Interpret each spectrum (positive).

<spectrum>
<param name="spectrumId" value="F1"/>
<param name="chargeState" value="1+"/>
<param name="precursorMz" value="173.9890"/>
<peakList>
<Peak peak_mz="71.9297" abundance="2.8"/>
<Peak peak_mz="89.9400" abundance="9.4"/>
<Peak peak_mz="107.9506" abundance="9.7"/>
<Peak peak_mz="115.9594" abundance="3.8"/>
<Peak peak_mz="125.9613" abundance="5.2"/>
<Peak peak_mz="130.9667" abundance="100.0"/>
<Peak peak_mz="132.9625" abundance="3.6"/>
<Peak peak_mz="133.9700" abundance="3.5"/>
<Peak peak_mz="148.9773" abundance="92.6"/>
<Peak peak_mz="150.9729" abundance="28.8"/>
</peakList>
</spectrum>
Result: Likely inorganic or metal-containing ion. Eluted at 3.4 min.

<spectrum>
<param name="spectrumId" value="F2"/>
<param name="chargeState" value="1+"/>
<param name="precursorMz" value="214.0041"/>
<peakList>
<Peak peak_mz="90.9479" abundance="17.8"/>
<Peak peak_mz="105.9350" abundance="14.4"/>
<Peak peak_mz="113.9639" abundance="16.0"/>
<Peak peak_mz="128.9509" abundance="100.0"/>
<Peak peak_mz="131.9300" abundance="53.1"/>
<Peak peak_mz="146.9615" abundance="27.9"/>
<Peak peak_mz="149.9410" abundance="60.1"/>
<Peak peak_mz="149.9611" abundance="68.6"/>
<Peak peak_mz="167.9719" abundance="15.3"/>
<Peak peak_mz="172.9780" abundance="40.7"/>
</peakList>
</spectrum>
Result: Likely inorganic or metal-containing ion. Eluted at 3.0 min.

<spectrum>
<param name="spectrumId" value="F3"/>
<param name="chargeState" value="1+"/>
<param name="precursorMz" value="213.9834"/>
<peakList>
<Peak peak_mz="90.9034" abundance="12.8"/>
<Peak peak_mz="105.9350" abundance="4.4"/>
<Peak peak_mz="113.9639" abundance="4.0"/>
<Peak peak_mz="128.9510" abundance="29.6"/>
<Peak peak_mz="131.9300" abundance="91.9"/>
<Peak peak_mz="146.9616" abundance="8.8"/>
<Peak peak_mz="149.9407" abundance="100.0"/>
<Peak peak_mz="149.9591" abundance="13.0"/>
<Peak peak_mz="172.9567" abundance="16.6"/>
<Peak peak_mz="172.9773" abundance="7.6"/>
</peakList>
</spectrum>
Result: Likely inorganic or metal-containing ion. Eluted at 2.9 min.

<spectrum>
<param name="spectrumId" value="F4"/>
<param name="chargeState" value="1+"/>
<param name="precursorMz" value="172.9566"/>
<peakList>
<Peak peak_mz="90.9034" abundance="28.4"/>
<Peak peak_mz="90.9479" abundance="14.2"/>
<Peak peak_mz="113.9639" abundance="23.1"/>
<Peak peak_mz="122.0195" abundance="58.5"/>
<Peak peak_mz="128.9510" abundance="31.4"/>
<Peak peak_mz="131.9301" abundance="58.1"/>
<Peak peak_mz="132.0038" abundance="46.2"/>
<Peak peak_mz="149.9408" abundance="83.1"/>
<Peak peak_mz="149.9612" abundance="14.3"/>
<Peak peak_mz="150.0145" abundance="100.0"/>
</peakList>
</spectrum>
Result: Likely inorganic or metal-containing ion. Eluted at 2.9 min.

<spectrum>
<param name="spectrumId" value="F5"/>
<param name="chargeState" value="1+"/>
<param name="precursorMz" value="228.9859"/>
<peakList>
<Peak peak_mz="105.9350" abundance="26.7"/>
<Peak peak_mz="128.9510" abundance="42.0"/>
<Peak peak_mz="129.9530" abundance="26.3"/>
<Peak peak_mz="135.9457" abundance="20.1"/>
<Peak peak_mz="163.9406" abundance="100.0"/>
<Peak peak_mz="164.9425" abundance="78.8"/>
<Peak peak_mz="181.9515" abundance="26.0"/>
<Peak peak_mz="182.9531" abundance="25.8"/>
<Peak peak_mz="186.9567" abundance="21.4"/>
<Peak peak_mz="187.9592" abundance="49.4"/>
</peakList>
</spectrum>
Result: Likely inorganic or metal-containing ion. Eluted at 3.3 min.

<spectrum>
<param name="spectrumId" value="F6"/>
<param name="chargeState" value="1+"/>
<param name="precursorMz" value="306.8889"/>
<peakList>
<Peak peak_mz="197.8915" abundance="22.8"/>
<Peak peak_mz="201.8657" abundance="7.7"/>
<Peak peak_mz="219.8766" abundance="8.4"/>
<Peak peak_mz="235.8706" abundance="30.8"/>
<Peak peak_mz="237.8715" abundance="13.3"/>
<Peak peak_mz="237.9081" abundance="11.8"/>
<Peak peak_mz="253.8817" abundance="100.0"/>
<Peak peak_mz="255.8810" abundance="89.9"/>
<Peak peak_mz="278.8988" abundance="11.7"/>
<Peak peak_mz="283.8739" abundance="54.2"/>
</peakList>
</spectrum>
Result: Likely inorganic or metal-containing ion. Eluted at 3.2 min.

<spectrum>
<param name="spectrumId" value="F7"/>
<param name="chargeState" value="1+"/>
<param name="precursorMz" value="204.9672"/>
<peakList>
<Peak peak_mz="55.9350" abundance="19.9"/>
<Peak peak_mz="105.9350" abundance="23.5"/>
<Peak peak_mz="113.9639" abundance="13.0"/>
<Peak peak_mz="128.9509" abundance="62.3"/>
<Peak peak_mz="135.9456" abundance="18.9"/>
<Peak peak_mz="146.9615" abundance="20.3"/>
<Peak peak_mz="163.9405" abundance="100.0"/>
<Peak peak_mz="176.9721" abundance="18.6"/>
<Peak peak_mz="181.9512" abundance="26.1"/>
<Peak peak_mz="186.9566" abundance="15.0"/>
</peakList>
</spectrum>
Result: Likely inorganic or metal-containing ion. Eluted at 3.3 min.

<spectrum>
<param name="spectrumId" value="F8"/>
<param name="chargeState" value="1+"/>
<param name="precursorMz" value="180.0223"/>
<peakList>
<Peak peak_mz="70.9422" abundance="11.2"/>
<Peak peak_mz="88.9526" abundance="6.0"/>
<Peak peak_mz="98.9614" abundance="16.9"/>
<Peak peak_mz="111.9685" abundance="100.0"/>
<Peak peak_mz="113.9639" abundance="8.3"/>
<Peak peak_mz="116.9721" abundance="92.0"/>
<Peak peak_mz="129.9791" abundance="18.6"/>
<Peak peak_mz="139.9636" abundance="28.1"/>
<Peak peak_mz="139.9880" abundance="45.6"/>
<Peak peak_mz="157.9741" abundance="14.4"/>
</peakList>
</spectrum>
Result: Likely inorganic or metal-containing ion. Eluted at 2.9 min.

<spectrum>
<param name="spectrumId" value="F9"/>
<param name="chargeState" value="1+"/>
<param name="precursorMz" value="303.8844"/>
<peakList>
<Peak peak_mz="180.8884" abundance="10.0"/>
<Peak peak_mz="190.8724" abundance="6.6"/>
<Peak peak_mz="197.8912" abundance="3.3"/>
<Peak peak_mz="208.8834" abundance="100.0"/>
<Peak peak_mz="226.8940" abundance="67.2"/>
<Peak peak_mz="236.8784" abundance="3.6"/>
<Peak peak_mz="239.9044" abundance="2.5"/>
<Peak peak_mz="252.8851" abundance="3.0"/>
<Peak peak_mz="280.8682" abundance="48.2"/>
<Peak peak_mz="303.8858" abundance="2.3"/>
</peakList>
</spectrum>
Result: Likely inorganic or metal-containing ion. Eluted at 3.4 min.

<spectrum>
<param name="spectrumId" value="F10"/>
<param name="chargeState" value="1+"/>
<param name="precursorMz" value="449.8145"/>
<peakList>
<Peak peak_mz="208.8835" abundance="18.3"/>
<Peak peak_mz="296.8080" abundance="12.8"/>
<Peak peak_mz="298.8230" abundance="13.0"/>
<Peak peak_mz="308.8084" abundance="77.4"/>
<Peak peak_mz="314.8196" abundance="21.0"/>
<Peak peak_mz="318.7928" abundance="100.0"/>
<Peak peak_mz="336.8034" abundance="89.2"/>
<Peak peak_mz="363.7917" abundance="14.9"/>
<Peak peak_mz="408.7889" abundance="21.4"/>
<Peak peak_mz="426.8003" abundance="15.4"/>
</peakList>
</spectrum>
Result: Likely inorganic or metal-containing ion. Eluted at 3.3 min.

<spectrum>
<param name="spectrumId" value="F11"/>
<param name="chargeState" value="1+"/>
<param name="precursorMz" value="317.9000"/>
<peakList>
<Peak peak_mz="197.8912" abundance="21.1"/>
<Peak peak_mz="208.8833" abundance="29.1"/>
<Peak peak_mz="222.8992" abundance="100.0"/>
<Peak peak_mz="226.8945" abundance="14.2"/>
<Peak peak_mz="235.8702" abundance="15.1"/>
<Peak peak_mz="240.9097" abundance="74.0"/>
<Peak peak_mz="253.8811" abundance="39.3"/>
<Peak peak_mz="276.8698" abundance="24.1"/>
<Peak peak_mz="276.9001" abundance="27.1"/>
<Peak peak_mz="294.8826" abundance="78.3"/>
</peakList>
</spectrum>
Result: Likely inorganic or metal-containing ion. Eluted at 3.3 min.

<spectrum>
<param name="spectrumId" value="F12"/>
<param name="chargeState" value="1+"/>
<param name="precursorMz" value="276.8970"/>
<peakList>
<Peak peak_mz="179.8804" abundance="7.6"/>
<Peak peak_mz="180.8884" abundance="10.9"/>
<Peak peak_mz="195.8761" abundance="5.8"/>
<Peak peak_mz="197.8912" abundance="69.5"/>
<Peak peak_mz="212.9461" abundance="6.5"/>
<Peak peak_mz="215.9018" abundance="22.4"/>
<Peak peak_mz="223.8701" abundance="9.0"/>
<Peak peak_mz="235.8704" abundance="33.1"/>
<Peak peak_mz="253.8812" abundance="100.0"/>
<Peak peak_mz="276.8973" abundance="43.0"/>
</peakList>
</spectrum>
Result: Likely inorganic or metal-containing ion. Eluted at 3.0 min.

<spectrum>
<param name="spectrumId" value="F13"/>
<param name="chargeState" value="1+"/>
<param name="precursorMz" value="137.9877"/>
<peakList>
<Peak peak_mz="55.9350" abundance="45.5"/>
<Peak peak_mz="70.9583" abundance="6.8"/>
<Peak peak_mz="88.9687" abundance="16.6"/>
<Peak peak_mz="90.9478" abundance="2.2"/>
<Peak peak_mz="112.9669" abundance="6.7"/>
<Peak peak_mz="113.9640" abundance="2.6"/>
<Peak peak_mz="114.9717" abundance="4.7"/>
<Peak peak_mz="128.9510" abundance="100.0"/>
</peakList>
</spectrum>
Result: Likely inorganic or metal-containing ion. Eluted at 2.9 min.

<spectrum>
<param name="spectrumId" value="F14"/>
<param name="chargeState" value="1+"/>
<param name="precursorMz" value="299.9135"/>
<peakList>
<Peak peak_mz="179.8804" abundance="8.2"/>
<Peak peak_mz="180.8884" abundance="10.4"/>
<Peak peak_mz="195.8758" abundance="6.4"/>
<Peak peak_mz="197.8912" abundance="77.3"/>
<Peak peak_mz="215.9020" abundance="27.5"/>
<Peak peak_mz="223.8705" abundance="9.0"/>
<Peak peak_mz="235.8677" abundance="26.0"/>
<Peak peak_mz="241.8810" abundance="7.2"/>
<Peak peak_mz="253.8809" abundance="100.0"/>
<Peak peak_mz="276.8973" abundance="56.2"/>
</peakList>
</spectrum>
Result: Likely inorganic or metal-containing ion. Eluted at 2.8 min.

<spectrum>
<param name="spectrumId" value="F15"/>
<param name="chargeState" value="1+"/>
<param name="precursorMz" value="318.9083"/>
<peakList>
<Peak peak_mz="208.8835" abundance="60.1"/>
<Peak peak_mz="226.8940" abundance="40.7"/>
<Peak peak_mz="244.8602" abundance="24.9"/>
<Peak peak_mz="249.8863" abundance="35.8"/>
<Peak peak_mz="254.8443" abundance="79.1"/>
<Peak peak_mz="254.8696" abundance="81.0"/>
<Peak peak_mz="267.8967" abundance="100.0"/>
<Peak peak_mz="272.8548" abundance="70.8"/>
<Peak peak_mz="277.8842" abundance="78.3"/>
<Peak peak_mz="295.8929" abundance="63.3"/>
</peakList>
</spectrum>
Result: Likely inorganic or metal-containing ion. Eluted at 3.0 min.

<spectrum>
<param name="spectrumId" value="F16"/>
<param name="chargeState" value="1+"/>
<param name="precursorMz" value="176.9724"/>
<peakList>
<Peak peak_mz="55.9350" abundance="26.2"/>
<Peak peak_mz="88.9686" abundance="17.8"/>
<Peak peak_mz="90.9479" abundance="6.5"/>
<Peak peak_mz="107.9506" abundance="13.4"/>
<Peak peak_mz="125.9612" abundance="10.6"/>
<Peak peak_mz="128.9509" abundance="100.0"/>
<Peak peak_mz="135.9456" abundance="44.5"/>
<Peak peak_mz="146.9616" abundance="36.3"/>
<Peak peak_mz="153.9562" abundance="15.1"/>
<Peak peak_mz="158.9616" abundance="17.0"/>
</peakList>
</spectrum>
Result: Likely inorganic or metal-containing ion. Eluted at 3.1 min.

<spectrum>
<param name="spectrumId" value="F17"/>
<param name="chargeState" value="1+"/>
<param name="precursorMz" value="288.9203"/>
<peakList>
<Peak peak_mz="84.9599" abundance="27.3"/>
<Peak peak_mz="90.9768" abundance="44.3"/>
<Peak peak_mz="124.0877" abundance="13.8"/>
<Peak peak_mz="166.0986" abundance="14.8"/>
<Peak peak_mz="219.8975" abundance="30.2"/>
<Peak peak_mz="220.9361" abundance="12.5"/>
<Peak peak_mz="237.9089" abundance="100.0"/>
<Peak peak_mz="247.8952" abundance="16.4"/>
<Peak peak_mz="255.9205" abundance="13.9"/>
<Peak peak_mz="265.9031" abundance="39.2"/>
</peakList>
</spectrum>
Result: Likely inorganic or metal-containing ion. Eluted at 3.3 min.

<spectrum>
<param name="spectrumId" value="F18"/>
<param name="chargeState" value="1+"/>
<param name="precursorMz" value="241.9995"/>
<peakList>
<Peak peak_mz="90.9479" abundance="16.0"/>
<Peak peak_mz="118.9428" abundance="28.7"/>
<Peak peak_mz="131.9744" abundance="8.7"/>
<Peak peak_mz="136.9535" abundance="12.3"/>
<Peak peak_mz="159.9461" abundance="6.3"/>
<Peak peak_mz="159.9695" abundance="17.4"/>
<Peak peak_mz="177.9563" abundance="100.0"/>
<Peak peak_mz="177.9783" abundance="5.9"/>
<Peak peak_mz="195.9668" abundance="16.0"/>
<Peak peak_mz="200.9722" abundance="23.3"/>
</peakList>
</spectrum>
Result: Likely inorganic or metal-containing ion. Eluted at 3.2 min.

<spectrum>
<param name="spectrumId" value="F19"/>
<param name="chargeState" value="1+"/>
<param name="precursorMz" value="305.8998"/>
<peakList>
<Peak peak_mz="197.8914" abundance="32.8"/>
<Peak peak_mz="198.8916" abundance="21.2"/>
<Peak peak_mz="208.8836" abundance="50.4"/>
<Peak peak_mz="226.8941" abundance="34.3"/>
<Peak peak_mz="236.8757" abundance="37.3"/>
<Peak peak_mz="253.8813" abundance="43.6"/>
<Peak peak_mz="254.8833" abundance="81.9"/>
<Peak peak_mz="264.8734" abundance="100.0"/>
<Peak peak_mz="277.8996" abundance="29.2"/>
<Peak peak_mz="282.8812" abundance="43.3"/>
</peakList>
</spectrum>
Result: Likely inorganic or metal-containing ion. Eluted at 2.9 min.

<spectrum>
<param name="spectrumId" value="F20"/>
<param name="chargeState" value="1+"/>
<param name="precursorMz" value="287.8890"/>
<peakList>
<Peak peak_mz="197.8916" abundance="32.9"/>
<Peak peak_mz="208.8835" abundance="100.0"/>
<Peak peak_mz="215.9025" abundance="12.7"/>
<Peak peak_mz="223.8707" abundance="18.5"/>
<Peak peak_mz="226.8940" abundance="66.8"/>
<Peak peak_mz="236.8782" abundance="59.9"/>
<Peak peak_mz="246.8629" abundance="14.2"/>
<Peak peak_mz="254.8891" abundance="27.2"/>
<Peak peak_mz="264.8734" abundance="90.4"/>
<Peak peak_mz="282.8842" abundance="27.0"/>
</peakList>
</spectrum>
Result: Likely inorganic or metal-containing ion. Eluted at 2.9 min.

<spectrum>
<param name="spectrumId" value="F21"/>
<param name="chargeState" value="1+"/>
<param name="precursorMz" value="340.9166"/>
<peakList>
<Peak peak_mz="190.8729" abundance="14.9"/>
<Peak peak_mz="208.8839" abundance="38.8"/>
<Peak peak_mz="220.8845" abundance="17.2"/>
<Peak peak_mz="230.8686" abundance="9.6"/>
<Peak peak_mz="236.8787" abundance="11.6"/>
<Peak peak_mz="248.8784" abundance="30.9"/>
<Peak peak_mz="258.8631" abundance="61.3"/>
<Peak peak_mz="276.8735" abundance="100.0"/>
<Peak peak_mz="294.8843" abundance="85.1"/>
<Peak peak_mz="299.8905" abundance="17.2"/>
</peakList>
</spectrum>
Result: Likely inorganic or metal-containing ion. Eluted at 3.0 min.

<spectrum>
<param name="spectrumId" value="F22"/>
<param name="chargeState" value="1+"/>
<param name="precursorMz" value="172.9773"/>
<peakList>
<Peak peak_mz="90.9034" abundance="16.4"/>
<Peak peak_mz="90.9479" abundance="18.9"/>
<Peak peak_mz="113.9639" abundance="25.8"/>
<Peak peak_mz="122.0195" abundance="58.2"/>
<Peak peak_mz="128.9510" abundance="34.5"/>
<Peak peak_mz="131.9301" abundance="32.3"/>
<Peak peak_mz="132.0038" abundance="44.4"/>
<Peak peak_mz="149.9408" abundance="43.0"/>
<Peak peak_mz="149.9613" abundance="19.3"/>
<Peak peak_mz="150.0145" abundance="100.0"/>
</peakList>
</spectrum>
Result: Likely inorganic or metal-containing ion. Eluted at 3.0 min.

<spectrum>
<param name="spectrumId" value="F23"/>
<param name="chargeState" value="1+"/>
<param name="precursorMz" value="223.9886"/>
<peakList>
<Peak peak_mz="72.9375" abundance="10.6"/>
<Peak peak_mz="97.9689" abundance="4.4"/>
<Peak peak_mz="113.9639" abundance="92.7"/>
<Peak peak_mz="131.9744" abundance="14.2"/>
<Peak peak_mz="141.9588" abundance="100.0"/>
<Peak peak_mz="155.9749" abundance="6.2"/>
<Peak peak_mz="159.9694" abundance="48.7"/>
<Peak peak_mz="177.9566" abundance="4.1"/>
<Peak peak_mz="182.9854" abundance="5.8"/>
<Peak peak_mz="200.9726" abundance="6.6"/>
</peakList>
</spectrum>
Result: Likely inorganic or metal-containing ion. Eluted at 3.1 min.

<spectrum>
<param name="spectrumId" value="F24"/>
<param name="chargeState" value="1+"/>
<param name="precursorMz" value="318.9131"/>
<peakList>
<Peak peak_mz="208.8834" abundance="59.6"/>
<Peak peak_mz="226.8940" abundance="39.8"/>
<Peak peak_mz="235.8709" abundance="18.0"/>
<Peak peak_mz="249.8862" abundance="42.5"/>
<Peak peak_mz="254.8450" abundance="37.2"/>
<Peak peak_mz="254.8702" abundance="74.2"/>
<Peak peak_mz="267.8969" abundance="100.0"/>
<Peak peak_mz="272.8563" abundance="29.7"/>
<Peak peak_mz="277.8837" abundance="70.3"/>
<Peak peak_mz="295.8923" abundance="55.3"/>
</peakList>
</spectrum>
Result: Likely inorganic or metal-containing ion. Eluted at 3.0 min.

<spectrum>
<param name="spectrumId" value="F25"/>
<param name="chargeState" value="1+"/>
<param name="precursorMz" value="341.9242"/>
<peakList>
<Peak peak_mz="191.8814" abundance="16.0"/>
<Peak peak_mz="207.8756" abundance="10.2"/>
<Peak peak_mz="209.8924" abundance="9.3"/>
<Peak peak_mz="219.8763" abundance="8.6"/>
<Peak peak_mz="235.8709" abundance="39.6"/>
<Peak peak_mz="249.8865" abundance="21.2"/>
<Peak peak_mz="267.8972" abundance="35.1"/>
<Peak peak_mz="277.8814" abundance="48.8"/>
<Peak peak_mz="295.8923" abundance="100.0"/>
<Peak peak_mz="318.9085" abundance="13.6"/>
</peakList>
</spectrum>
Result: Likely inorganic or metal-containing ion. Eluted at 2.9 min.

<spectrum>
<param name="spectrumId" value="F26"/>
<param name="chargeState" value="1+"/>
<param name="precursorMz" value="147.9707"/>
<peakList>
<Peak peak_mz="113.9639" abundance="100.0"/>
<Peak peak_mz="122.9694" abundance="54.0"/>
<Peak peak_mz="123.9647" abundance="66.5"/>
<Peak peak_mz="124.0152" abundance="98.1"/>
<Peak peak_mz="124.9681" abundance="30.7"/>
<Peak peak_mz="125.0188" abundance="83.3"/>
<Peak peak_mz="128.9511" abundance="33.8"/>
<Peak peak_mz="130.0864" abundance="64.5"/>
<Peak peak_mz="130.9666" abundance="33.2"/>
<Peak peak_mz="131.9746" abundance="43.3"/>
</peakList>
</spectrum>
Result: Unassigned. Eluted at 3.0 min.

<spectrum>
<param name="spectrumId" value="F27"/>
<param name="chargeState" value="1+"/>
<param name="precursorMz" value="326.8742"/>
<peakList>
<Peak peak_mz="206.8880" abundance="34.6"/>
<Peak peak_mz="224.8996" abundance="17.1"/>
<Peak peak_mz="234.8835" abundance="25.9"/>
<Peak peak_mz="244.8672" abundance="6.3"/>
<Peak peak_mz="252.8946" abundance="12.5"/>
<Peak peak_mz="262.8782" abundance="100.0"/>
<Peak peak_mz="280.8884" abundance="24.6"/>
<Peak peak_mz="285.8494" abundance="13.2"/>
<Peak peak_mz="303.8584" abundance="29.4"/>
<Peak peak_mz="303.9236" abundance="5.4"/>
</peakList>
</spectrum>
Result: Likely inorganic or metal-containing ion. Eluted at 3.2 min.

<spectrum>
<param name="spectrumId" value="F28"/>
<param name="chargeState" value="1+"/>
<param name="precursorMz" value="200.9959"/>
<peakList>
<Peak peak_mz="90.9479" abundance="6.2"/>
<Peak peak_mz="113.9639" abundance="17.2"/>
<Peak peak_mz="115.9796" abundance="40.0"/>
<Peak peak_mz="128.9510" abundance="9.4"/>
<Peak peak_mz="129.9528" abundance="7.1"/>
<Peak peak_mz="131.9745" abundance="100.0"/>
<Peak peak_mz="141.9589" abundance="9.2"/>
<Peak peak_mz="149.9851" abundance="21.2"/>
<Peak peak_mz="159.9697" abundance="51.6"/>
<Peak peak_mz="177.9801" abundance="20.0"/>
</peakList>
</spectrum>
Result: Likely inorganic or metal-containing ion. Eluted at 2.8 min.

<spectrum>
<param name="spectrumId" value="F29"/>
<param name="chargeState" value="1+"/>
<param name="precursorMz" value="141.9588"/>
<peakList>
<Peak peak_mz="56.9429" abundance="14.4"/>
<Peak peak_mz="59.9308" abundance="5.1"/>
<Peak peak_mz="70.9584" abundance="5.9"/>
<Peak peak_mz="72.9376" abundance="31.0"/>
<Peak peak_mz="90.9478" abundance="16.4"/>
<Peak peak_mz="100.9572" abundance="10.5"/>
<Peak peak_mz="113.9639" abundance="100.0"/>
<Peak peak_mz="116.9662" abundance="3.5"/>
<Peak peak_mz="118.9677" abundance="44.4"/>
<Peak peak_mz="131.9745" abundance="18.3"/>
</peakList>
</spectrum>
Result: Likely inorganic or metal-containing ion. Eluted at 3.4 min.

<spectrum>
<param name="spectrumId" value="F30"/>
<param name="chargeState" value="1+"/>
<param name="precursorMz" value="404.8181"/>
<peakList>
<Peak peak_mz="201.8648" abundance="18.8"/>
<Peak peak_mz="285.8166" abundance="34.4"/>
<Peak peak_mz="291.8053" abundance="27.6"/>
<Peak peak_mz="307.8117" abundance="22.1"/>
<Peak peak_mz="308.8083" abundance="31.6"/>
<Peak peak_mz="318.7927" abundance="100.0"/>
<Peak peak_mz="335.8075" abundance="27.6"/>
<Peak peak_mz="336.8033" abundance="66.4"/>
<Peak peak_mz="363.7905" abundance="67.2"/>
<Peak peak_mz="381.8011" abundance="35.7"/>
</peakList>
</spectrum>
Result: Likely inorganic or metal-containing ion. Eluted at 2.8 min.

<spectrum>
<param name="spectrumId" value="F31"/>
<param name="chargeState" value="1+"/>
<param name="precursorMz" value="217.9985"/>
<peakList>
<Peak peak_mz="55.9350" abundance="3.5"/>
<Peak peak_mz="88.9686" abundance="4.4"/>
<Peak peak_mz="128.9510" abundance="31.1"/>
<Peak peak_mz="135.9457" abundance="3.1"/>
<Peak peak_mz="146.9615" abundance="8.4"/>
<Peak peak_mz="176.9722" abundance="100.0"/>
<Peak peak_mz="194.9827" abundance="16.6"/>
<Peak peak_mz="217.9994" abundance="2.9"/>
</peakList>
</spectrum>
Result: Likely inorganic or metal-containing ion. Eluted at 3.1 min.

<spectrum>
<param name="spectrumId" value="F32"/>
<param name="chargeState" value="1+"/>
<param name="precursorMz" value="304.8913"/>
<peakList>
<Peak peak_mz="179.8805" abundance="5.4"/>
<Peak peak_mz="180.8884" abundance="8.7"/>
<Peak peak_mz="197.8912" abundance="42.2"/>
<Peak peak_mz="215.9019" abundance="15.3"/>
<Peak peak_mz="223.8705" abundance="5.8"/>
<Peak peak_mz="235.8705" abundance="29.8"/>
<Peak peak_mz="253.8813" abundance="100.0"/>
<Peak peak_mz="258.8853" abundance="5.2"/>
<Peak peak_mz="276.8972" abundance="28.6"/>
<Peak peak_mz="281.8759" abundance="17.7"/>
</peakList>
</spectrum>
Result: Likely inorganic or metal-containing ion. Eluted at 2.9 min.

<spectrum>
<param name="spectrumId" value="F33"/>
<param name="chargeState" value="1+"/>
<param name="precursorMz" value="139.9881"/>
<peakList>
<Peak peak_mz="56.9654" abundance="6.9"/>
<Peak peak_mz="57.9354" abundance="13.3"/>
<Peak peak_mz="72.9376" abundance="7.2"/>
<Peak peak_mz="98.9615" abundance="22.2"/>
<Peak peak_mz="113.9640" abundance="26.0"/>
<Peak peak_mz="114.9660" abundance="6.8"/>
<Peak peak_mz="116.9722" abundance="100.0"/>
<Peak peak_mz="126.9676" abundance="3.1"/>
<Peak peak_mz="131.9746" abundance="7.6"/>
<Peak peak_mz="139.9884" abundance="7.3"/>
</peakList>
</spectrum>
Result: Likely inorganic or metal-containing ion. Eluted at 2.9 min.

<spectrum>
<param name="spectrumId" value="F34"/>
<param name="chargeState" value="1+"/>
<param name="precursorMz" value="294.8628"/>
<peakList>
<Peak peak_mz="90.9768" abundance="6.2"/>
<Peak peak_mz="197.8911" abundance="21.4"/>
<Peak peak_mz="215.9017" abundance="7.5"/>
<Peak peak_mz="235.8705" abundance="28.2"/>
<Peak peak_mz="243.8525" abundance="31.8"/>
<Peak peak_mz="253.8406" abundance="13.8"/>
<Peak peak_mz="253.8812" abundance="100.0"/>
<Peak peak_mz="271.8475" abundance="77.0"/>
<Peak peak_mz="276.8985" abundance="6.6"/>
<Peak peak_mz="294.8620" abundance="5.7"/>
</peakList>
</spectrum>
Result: Likely inorganic or metal-containing ion. Eluted at 2.9 min.

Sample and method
Instrument: Q Exactive
Sample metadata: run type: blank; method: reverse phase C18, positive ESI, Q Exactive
Data set: Burger ingredients common human diet
MassIVE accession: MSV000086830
